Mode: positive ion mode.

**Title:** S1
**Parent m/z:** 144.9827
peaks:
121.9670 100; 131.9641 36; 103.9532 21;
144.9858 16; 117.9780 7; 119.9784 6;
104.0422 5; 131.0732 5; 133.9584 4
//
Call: Likely inorganic or metal-containing ion. RT = 500 s

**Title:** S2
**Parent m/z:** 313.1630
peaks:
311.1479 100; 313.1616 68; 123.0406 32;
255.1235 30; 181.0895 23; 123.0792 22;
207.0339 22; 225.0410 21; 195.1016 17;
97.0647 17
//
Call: Best ion formula, uncertain: C14H26NaO6+. The call may need more than this one scan. RT = 506 s

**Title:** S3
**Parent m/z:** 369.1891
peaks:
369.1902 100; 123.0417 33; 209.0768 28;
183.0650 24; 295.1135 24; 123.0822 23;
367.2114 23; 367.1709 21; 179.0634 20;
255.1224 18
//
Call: Best ion formula, uncertain: C19H29O7+. The call may need more than this one scan. RT = 534 s

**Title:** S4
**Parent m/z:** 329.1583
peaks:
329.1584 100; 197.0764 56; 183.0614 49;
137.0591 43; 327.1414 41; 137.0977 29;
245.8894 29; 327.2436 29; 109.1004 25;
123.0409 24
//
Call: Best ion formula, uncertain: C14H26NaO7+. Another ion of the same compound would help confirm this. RT = 515 s

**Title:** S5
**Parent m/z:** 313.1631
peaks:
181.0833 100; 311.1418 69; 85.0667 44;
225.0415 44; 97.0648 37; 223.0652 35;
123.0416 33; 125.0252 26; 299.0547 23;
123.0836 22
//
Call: Not annotated. RT = 508 s

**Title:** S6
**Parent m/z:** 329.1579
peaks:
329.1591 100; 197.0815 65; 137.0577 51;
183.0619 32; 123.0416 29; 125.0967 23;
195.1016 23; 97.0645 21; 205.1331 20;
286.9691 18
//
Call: Best ion formula, uncertain: C14H26NaO7+. Another ion of the same compound would help confirm this. Much of the strong signal is not assigned to this ion. RT = 516 s

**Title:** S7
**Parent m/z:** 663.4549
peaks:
663.4585 100 C42H64O4P+ precursor; 607.3961 93 C38H56O4P+ (loss of C4H8); 439.2054 68 C26H32O4P+;
495.2639 61 C30H40O4P+; 608.4006 59 C38H57O4P+•; 327.0797 49;
551.3310 42 C34H48O4P+; 123.0408 37; 251.0440 33;
383.1377 24
//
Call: [M+H]+ of C42H63O4P; a weak lead is Tris(2,4-di-tert-butylphenyl)phosphate, CC(C)(C)c1ccc(OP(=O)(Oc2ccc(C(C)(C)C)cc2C(C)(C)C)Oc2ccc(C(C)(C)C)cc2C(C)(C)C)c(C(C)(C)C)c1 or something close to it. Likely class: Organic phosphoric acids and derivatives. RT = 507 s.
Chance of each structure for C42H63O4P [M+H]+: Tris(2,4-di-tert-butylphenyl)phosphate, CC(C)(C)c1ccc(OP(=O)(Oc2ccc(C(C)(C)C)cc2C(C)(C)C)Oc2ccc(C(C)(C)C)cc2C(C)(C)C)c(C(C)(C)C)c1 21%; tris(2,6-ditert-butylphenyl) phosphate, CC(C)(C)c1cccc(C(C)(C)C)c1OP(=O)(Oc1c(C(C)(C)C)cccc1C(C)(C)C)Oc1c(C(C)(C)C)cccc1C(C)(C)C 5%; something else 74%

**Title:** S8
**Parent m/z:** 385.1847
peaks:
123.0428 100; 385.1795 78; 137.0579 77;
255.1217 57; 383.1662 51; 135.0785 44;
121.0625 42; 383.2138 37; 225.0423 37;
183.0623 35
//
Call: Not annotated. RT = 509 s

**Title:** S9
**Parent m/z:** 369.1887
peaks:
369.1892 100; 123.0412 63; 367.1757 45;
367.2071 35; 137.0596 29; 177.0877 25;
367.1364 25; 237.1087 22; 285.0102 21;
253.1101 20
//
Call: Unassigned. RT = 526 s

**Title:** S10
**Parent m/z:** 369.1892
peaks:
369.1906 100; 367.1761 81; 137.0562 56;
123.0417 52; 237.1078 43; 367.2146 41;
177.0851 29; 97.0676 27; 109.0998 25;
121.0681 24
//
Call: Best ion formula, uncertain: C19H29O7+. The call may need more than this one scan. Much of the strong signal is not assigned to this ion. RT = 531 s

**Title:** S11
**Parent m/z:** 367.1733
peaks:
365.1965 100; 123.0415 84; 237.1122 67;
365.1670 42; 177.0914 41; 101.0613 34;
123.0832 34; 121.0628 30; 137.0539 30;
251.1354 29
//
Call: Best ion formula, uncertain: C17H28NaO7+. The call may need more than this one scan. RT = 490 s

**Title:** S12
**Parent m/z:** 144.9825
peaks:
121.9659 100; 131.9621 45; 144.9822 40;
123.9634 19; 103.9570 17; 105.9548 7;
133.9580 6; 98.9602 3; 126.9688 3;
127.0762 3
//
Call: Likely inorganic or metal-containing ion. RT = 533 s

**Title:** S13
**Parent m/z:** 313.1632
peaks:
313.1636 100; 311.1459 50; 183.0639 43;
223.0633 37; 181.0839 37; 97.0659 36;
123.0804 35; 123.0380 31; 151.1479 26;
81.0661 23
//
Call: Low-mass fragments fit 151.1479 C11H19+, 97.0659 C6H9O+. RT = 527 s

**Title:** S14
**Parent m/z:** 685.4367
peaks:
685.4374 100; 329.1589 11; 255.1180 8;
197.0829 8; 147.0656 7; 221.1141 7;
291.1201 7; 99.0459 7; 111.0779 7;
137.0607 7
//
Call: The ion is C42H63NaO4P+. Another ion of the same compound would help confirm this. RT = 509 s

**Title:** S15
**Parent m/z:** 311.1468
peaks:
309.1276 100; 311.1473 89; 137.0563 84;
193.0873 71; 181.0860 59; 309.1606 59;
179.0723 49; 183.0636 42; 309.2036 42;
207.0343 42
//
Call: Best ion formula, uncertain: C14H24NaO6+. This scan alone may not settle the call. RT = 533 s

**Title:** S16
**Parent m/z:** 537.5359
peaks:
282.2797 100 C18H36NO+; 299.3072 62 C18H39N2O+; 281.2973 42 C18H37N2+;
537.5353 41 C34H69N2O2+ precursor; 283.2836 21; 300.3098 19;
535.2812 4; 123.0795 3; 301.3122 2;
115.0753 2
//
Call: [M+H]+ of C34H68N2O2; a weak lead is N-[2-(hexadecanoylamino)ethyl]hexadecanamide, CCCCCCCCCCCCCCCC(=O)NCCNC(=O)CCCCCCCCCCCCCCC or something close to it. Likely class: Fatty Acyls. RT = 489 s.
Chance of each structure for C34H68N2O2 [M+H]+: N-[2-(hexadecanoylamino)ethyl]hexadecanamide, CCCCCCCCCCCCCCCC(=O)NCCNC(=O)CCCCCCCCCCCCCCC 66%; something else 34%

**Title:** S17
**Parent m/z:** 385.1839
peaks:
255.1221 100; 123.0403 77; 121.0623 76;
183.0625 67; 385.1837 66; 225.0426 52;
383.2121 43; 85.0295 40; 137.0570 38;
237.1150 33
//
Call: Best ion formula, uncertain: C19H29O8+. This scan alone may not settle the call. Much of the strong signal is not assigned to this ion. RT = 511 s

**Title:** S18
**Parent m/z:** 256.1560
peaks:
137.0956 100 C9H13O+; 256.1556 63 C13H22NO4+ precursor; 179.1080 50 C11H15O2+ (loss of C2H7NO2);
139.0750 29 C8H11O2+; 95.0858 24 C7H11+; 97.0639 23;
177.1285 21 C12H17O+ (loss of CH5NO3); 197.0842 20; 209.1173 20 C12H17O3+ (loss of CH5NO);
125.0593 19 C7H9O2+
//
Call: Best ion formula, uncertain: C13H22NO4+. This scan alone may not settle the call. RT = 531 s

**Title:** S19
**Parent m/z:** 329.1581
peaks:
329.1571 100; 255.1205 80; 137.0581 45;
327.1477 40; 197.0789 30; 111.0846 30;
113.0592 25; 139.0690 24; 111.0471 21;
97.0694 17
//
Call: Unassigned. RT = 517 s

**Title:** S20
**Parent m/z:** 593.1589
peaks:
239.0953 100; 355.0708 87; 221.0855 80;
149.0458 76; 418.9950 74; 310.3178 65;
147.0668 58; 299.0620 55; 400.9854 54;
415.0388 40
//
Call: Unknown. RT = 495 s

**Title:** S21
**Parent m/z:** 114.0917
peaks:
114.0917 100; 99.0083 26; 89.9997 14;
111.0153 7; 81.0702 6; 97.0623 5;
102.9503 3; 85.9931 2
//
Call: Best ion formula, uncertain: C6H12NO+. RT = 527 s

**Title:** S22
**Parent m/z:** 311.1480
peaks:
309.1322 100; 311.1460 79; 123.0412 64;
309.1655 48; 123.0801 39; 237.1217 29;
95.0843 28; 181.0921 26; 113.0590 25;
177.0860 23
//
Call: Best ion formula, uncertain: C14H24NaO6+. This scan alone may not settle the call. RT = 534 s

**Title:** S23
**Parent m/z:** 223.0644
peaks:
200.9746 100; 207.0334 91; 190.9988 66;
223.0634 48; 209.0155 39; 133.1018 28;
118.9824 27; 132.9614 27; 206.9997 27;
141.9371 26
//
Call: Not annotated. RT = 521 s

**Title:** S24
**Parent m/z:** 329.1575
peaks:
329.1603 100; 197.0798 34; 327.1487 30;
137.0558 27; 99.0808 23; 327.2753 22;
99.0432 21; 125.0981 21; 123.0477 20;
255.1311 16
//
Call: Not annotated. RT = 513 s

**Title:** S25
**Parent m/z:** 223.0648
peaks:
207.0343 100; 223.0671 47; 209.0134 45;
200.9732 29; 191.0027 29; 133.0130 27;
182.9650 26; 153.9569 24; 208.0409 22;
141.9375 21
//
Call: Best ion formula, uncertain: C9H19S3+. This scan alone may not settle the call. Much of the strong signal is not assigned to this ion. RT = 513 s

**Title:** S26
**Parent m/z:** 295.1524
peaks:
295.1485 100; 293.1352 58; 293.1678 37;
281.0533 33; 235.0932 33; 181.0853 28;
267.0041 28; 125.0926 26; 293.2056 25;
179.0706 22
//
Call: Unknown. RT = 511 s

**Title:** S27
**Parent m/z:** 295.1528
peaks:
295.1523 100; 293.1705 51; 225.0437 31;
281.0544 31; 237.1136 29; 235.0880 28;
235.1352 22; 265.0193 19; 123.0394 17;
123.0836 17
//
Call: Best ion formula, uncertain: C14H24NaO5+. The call may need more than this one scan. RT = 516 s

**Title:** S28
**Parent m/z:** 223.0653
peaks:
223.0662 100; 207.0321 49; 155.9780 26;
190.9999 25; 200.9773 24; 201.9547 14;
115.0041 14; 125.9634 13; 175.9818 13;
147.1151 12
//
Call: Best ion formula, uncertain: C9H19S3+. This scan alone may not settle the call. RT = 508 s

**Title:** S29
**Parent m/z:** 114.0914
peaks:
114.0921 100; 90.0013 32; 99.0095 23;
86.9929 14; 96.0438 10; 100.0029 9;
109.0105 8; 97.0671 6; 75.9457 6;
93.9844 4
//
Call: Best ion formula, uncertain: C6H12NO+. RT = 525 s

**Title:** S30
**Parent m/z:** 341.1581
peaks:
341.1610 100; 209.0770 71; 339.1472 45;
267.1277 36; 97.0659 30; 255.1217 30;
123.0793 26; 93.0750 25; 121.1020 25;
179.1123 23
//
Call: Low-mass fragments fit 121.1020 C9H13+, 97.0659 C6H9O+. RT = 519 s

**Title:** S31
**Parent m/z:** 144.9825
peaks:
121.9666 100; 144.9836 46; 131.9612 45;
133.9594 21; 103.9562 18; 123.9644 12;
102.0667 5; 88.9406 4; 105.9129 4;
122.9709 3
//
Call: Likely inorganic or metal-containing ion. RT = 535 s

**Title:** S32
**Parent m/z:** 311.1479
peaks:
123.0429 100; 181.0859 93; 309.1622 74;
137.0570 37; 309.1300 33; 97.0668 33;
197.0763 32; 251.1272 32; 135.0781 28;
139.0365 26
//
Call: Best ion formula, uncertain: C14H24NaO6+. This scan alone may not settle the call. RT = 502 s

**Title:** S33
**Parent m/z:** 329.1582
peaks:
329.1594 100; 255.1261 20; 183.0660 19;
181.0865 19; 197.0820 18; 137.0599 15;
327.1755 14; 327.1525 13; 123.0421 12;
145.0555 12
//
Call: Best ion formula, uncertain: C14H26NaO7+. Another ion of the same compound would help confirm this. RT = 518 s

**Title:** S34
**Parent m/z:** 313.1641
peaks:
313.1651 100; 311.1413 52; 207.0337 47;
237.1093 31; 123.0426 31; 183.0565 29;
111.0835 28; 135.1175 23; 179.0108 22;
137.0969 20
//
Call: Low-mass fragments fit 137.0969 C9H13O+, 135.1175 C10H15+. RT = 504 s

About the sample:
Organism or sample type: Gordonibacter pamelaeae
MS platform: maXis
Preparation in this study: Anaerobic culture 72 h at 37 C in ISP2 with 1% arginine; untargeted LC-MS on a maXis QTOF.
Method: maXis
Medium: ISP2 with 1% arginine
Setting: anaerobic, 37 C
Strain: 3C
Time: 72 h
Dataset: UCSF E lenta cultures of 30 isolates
